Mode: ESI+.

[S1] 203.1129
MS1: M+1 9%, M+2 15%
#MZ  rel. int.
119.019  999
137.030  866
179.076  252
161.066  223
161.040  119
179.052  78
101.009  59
Probably not a sample metabolite as such: magnesium adduct ion, MgC8H19O4+. Estimated probability 0.80. It comes off at 2.9 min.

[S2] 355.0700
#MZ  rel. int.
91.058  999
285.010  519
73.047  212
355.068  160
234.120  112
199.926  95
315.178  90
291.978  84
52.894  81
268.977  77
Reads as siloxane background ion. Estimated probability 0.95. It comes off at 3.0 min.

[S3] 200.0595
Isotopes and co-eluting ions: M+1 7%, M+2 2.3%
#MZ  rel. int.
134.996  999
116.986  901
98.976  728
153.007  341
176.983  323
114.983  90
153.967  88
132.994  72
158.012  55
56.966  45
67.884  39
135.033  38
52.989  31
Probably not a sample metabolite as such: calcium adduct ion, CaC8H13N2Na+. Estimated probability 0.68. It comes off at 3.0 min.

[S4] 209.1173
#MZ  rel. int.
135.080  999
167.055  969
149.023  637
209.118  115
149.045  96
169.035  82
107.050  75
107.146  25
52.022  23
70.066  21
Composition C12H17O3+; not identified further. Much of the strong signal is not assigned to this ion. The spectrum may be mixed. It comes off at 3.0 min.

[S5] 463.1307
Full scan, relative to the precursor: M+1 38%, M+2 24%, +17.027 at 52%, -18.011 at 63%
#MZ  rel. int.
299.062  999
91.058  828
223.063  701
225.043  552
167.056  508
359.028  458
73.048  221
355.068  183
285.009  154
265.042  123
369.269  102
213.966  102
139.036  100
Best ion formula, uncertain: C23H22F3N2O3S+. Class: Organooxygen compounds. Estimated probability 0.90. It comes off at 3.0 min.
Peak formulas, by exact mass: 355.068 C19H14FNO3S+• | 299.062 C16H13NO3S+• | 223.063 C14H9NO2+• | 213.966 C4HF3N2O3S+• | 91.058 C4H11S+

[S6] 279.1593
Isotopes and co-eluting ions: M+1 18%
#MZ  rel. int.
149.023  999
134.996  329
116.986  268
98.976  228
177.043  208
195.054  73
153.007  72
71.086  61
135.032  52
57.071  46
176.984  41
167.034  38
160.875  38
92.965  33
[M+H]+ of C16H22O4; best candidate, uncertain: MEHP, CCCCC(CC)COC(=O)c1ccccc1C(=O)O. Much of the strong signal is not assigned to this ion. It comes off at 3.0 min.

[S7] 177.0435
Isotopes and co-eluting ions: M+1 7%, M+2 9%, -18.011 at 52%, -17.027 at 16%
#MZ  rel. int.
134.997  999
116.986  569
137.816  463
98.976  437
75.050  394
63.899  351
Probably not a sample metabolite as such: calcium adduct ion, CaC5H13O4+. Estimated probability 0.96. It comes off at 3.0 min.

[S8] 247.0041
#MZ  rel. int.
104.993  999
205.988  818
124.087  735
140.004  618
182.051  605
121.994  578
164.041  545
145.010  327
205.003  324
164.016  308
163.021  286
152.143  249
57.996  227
Not annotated. The spectrum may be mixed. It comes off at 3.0 min.

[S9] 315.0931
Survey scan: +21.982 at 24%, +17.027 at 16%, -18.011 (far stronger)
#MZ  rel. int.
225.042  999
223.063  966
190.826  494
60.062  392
Reads as siloxane background ion. A better scan would help confirm this. Estimated probability 0.93. It comes off at 3.0 min.

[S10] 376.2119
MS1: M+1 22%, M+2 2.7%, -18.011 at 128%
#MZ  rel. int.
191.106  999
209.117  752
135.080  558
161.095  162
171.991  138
[M+NH4]+ of C21H26O5, probably Bisphenol A (2,3-dihydroxypropyl) glycidyl ether, CC(C)(c1ccc(OCC(O)CO)cc1)c1ccc(OCC2CO2)cc1. Class: Benzene and substituted derivatives. Estimated probability 0.88. It comes off at 3.0 min.
Peak formulas, by exact mass: 209.117 C12H17O3+ (piece *C(C)(C)c1ccc(OCC(O)CO)cc1) | 191.106 C12H15O2+ (piece *C(C)(C)c1ccc(OCC2CO2)cc1) | 135.080 C9H11O+
Ranked candidates for C21H26O5 [M+NH4]+: Bisphenol A (2,3-dihydroxypropyl) glycidyl ether, CC(C)(c1ccc(OCC(O)CO)cc1)c1ccc(OCC2CO2)cc1 (0.88) | not listed (0.12)

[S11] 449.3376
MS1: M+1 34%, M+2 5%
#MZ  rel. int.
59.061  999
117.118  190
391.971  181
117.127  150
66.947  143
Best ion formula, uncertain: C26H45N2O4+. Estimated probability 0.71. It comes off at 3.0 min.
Peak formulas, by exact mass: 117.127 C7H17O+ | 59.061 C2H7N2+

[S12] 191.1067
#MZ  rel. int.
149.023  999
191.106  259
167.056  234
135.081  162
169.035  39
Composition C12H15O2+; not identified further. Another ion of the same compound would help confirm this. Much of the strong signal is not assigned to this ion. The spectrum may be mixed. It comes off at 3.0 min.

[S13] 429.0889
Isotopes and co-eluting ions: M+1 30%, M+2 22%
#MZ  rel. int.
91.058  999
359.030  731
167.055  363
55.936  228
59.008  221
Reads as siloxane background ion. A better scan would help confirm this. Estimated probability 0.93. It comes off at 3.0 min.

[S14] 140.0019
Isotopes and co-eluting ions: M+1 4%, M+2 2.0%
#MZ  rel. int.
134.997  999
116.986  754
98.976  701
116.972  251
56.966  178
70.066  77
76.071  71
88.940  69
Reads as inorganic or metal-containing ion. Estimated probability 0.80. It comes off at 3.0 min.

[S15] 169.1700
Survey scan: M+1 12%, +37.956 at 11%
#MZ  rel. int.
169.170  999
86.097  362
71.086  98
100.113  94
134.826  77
Ion C10H21N2+, likely [M+H]+ of C10H20N2; structure open. Estimated probability 0.85. It comes off at 3.0 min.
Peak formulas, by exact mass: 169.170 precursor | 100.113 C6H14N+ (loss of C4H7N) | 86.097 C5H12N+ (loss of C5H9N) | 71.086 C5H11+ (loss of C5H10N2)

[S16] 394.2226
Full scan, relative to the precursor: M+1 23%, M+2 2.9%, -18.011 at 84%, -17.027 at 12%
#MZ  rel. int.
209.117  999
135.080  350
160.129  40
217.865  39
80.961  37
[M+NH4]+ of C21H28O6, probably Bisphenol A bis(2,3-dihydroxypropyl) ether, CC(C)(c1ccc(OCC(O)CO)cc1)c1ccc(OCC(O)CO)cc1. Class: Benzene and substituted derivatives. Estimated probability 0.89. It comes off at 3.0 min.
Peak formulas, by exact mass: 209.117 C12H17O3+ (piece *C(C)(C)c1ccc(OCC(O)CO)cc1) | 135.080 C9H11O+
Ranked candidates for C21H28O6 [M+NH4]+: Bisphenol A bis(2,3-dihydroxypropyl) ether, CC(C)(c1ccc(OCC(O)CO)cc1)c1ccc(OCC(O)CO)cc1 (0.89) | not listed (0.11)

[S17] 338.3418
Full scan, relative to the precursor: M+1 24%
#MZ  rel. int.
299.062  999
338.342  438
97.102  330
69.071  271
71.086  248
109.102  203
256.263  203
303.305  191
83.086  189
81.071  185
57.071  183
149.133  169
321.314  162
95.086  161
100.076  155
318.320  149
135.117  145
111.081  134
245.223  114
Composition C22H44NO+; not identified further. Estimated probability 1.00. It comes off at 3.0 min.
Peak formulas, by exact mass: 338.342 precursor | 303.305 C22H39+ (loss of H2O + NH3) | 149.133 C11H17+ (loss of C11H27NO) | 135.117 C10H15+ | 111.081 C7H11O+ | 109.102 C8H13+ | 100.076 C5H10NO+ | 97.102 C7H13+ | 95.086 C7H11+ | 83.086 C6H11+ | 81.071 C6H9+ | 71.086 C5H11+ | 69.071 C5H9+ | 57.071 C4H9+

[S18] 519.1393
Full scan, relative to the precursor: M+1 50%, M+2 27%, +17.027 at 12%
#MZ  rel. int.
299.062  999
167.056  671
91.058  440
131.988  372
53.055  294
Reads as siloxane background ion. A better scan would help confirm this. Estimated probability 0.93. It comes off at 3.0 min.

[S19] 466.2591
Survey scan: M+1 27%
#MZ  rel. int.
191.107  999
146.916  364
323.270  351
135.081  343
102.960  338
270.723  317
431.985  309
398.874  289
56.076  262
Best ion formula, uncertain: C28H36NO5+. Much of the strong signal is not assigned to this ion. It comes off at 3.0 min.

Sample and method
Organism or sample type: Homo sapiens
Acquired on: Thermo Scientific Q Exactive Orbitrap
This injection: treatment: intracerebroventricular transplantation of allogeneic neural stem cells; material: cerebrospinal fluid; clinical group: secondary progressive multiple sclerosis; time: 12 months after transplantation; method: lipidomics positive mode; time group: FU12
Project: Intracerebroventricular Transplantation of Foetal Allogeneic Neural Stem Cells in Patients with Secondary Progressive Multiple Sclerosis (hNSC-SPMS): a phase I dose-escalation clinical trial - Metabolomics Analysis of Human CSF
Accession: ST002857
